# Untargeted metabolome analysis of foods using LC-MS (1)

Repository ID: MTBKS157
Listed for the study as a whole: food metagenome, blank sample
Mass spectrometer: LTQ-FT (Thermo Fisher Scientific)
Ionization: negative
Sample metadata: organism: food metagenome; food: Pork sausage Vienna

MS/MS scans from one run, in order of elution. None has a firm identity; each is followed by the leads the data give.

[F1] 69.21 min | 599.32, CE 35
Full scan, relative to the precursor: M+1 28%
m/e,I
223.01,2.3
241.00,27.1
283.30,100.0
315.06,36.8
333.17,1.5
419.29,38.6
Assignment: Composition C27H52O12P-; not identified further. A better scan would help confirm this.

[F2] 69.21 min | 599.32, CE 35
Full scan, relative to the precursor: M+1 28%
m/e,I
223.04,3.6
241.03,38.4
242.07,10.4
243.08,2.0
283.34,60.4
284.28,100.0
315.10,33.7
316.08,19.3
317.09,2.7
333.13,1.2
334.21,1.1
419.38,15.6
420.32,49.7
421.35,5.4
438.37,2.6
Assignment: Composition C27H52O12P-; not identified further. A better scan would help confirm this.

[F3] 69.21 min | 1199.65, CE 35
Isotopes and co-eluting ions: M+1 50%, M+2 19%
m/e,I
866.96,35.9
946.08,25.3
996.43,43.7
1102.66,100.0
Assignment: Composition C54H105O24P2-; not identified further. This ion alone may not settle the call.

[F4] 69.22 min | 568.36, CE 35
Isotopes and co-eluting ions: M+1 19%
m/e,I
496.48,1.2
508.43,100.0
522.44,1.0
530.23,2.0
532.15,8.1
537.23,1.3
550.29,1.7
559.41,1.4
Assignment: Tentative composition C27H55NO9P-.

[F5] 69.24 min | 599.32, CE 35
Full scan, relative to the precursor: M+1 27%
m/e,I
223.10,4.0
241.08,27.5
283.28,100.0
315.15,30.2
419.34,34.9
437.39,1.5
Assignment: Composition C27H52O12P-; not identified further. A better scan would help confirm this.

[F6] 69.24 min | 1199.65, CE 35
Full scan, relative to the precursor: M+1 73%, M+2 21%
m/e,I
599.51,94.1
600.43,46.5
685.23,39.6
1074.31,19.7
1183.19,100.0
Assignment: Composition C54H105O24P2-; not identified further. This ion alone may not settle the call.

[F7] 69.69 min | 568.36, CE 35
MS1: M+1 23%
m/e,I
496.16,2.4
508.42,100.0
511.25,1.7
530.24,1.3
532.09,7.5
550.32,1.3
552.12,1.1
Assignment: Tentative composition C27H55NO9P-.

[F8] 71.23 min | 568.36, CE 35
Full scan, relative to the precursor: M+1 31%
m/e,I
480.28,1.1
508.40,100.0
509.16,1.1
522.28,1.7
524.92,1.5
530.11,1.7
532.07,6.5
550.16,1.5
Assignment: Tentative composition C27H55NO9P-.

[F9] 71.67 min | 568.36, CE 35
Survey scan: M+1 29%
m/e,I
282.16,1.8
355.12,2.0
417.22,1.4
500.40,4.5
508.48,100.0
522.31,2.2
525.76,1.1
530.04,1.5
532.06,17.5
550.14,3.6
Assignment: Tentative composition C27H55NO9P-.

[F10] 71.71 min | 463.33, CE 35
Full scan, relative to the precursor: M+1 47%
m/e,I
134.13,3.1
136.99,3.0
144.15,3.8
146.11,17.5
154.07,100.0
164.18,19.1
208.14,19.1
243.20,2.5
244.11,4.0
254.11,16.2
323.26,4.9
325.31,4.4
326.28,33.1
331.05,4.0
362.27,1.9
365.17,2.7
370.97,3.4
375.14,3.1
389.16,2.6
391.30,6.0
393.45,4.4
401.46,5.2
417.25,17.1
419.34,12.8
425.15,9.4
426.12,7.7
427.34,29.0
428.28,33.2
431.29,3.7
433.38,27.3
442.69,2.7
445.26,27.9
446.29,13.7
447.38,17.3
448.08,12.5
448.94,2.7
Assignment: Tentative composition C25H43N4O4-.

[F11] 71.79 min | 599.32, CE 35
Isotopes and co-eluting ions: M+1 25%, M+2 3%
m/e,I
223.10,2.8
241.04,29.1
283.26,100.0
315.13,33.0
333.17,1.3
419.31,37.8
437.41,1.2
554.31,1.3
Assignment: Tentatively the lipid LPI 18:0 (C27H53O12P, [M-H]-). (p = 0.51)

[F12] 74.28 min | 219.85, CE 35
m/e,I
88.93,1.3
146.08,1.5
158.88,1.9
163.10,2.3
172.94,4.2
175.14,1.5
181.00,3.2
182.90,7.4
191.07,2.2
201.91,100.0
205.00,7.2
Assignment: Reads as inorganic or metal-containing ion. (p = 0.65)

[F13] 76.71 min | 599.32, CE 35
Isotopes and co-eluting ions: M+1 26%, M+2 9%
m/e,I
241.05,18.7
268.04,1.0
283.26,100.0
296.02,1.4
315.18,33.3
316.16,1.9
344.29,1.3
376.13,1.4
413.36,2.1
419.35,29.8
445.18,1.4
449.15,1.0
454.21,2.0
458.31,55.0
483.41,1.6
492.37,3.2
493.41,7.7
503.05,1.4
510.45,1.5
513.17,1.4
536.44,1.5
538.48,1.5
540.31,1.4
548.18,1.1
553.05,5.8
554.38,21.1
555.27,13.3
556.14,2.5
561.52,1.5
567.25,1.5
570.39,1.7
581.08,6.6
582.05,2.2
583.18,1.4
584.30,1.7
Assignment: Tentatively the lipid LPI 18:0 (C27H53O12P, [M-H]-). (p = 0.62)

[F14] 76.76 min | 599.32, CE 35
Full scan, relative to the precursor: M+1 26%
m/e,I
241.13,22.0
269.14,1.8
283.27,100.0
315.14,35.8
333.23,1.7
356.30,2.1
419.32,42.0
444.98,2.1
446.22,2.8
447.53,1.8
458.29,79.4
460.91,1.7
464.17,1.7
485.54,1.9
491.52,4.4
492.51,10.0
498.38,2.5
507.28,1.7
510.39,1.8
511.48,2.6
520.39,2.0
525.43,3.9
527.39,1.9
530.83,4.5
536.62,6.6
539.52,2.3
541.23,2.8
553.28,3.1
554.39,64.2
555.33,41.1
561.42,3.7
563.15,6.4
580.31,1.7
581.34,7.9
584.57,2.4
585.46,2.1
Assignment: Tentative composition C27H52O12P-.

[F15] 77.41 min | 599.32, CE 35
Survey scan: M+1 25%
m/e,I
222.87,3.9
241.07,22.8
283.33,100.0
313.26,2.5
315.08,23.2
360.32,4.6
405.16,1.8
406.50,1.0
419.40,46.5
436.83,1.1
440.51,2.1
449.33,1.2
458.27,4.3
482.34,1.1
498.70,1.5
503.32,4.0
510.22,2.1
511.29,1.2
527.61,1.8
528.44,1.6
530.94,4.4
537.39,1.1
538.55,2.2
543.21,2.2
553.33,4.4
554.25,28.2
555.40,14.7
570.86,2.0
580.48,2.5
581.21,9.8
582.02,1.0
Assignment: Tentative composition C27H52O12P-.

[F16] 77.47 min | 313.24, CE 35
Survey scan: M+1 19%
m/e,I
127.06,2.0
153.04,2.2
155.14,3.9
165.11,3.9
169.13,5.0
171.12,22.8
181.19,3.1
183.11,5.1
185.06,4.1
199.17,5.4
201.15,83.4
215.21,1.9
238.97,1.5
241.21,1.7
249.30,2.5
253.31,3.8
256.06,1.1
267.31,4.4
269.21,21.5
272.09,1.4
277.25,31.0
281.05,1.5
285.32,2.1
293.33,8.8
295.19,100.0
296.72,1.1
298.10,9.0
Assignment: Tentative composition C18H33O4-.
